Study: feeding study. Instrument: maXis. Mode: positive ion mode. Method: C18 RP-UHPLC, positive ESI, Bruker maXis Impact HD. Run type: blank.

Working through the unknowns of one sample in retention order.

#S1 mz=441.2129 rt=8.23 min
123.042 999
181.085 707
237.110 571
197.079 443
267.122 420
137.096 419 C9H13O+
123.081 410
255.123 385
183.066 372
165.091 360 C10H13O2+
193.085 359
251.091 350 C11H16NaO5+
139.076 325 C8H11O2+
209.079 316
311.148 315
439.228 308
121.064 300
137.058 300
251.128 300
197.119 296
253.107 293
295.153 277
Result: Tentative composition C20H34NaO9+. A better scan would help confirm this.

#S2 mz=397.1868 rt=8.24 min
209.082 999
123.080 406
123.043 368
223.097 347 C12H15O4+
267.127 339
193.085 311
133.102 307 C10H13+
97.066 264 C6H9O+
179.107 243 C11H15O2+
397.189 233
109.103 230
207.101 230
107.088 212
265.116 211
237.111 205
119.086 194 C9H11+
165.055 183 C9H9O3+
183.070 179
181.088 170
251.126 162 C12H20NaO4+
137.058 160
139.005 157
Result: Tentative composition C18H30NaO8+. This spectrum alone may not be enough to confirm it.

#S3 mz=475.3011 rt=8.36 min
307.112 999 C16H20O4P+
251.049 786
363.174 553 C20H28O4P+
252.054 171
308.117 170
123.043 136
364.178 111
137.059 83
473.341 61
197.079 59
209.078 59
153.054 55
113.060 54
165.094 53
419.241 52
255.122 52
123.080 51
211.096 49
97.066 46 C6H9O+
139.076 41
193.087 39
165.057 37
Result: [M+H]+ of C28H43O4P; best candidate, uncertain: bis(2,4-ditert-butylphenyl) hydrogen phosphate, CC(C)(C)c1ccc(OP(=O)(O)Oc2ccc(C(C)(C)C)cc2C(C)(C)C)c(C(C)(C)C)c1. Class: Organic phosphoric acids and derivatives.
Candidates for C28H43O4P [M+H]+, with the chance of each: bis(2,4-ditert-butylphenyl) hydrogen phosphate, CC(C)(C)c1ccc(OP(=O)(O)Oc2ccc(C(C)(C)C)cc2C(C)(C)C)c(C(C)(C)C)c1, p=0.67 | none of these, p=0.33

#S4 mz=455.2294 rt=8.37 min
123.043 999
209.080 961
267.122 760
237.110 640
181.084 629
123.081 577
137.059 566
251.089 484 C11H16NaO5+
455.223 474 C21H36NaO9+ precursor
323.145 430 C15H24NaO6+
265.110 417
293.143 412
121.062 410 C6H10NaO+
325.164 405
165.090 394 C10H13O2+
223.098 394 C12H15O4+
281.143 376
179.105 368
193.087 368 C11H13O3+
153.091 366 C9H13O2+
211.095 360
179.070 353
Result: C21H36NaO9+; most likely C21H36O9 as [M+Na]+. No structure assigned. A better scan would help confirm this.

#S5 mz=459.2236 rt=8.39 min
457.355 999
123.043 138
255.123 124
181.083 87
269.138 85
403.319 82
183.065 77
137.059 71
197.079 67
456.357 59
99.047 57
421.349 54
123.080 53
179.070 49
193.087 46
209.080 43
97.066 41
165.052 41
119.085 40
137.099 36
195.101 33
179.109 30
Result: Probably not a sample metabolite as such: magnesium adduct ion, MgC16H38N3O8Cl+. A better scan would help confirm this.

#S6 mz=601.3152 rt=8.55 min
601.315 999 C28H51NaO10P+ precursor
315.100 430
123.043 250
197.080 194
181.085 173
545.250 159 C24H43NaO10P+ (C4H8 lost)
137.058 157
499.247 152
329.162 146
295.155 144
341.158 143
527.240 142 C24H41NaO9P+ (C4H10O lost)
179.069 141
259.036 135
209.079 133
471.178 114 C20H33NaO9P+
255.121 107
211.095 97
237.112 79
311.148 79
193.085 78
195.100 78
Result: Tentative composition C28H51NaO10P+. A better scan would help confirm this.

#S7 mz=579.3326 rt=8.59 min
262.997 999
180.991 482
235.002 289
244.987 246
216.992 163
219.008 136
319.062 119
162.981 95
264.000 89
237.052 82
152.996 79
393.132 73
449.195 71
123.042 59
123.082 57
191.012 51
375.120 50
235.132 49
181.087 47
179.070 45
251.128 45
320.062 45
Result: Tentative composition C28H52O10P+. This ion alone may not settle the call.

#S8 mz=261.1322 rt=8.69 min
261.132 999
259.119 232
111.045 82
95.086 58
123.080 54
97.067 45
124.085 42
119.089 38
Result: Ranked ion formulas (unconfirmed): C12H21O6+ (score 0.49, explains 67%). Small ions: 95.086 C7H11+.
